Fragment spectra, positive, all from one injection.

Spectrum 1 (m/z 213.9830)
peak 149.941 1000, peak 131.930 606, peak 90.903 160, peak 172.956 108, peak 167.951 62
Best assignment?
Reads as inorganic or metal-containing ion. Observed at 471 s.

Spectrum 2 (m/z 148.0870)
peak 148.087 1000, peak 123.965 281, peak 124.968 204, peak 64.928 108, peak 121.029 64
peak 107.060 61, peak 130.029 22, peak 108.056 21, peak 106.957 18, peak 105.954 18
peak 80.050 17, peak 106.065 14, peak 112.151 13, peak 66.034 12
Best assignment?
Best ion formula, uncertain: C8H10N3+. Observed at 472 s.

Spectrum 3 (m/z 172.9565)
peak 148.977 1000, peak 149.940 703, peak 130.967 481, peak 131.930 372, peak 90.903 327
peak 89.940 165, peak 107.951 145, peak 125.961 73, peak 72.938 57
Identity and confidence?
Reads as inorganic or metal-containing ion. Observed at 474 s.

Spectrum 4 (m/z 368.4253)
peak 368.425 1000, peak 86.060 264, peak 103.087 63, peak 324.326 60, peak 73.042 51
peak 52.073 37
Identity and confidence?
Best ion formula, uncertain: C25H54N+. Observed at 475 s.

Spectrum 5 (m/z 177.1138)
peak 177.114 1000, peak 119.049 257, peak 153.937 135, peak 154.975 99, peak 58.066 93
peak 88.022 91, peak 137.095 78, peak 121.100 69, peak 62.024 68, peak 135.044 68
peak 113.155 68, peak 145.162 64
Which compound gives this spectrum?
Composition C9H13N4+; not identified further. A better scan would help confirm this. Observed at 477 s.

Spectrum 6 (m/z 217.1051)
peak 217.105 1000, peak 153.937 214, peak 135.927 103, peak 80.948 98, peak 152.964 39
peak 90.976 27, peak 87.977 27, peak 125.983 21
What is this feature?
Reads as inorganic or metal-containing ion. Observed at 471 s.

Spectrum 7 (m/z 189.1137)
peak 189.114 1000 <C10H13N4+ precursor>, peak 149.023 441, peak 148.087 352 <C8H10N3+ (C2H3N lost)>, peak 107.061 97 <C6H7N2+ (C4H6N2 lost)>, peak 148.039 74
peak 172.088 71 <C10H10N3+ (NH3 lost)>, peak 50.909 36
Annotation?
Composition C10H13N4+; not identified further. Observed at 477 s.

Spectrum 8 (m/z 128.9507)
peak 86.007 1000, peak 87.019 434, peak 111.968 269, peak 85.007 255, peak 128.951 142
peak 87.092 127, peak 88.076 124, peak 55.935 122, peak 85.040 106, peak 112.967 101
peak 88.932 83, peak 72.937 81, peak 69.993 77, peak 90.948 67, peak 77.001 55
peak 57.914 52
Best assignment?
Reads as inorganic or metal-containing ion. A better scan would help confirm this. Observed at 478 s.

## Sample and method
Mass spectrometer: Q Exactive
Material: Sigma chemical standard mixture
Run type: standard
Method: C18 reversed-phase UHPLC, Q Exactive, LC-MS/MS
Data set: ONR - Primary - Standards
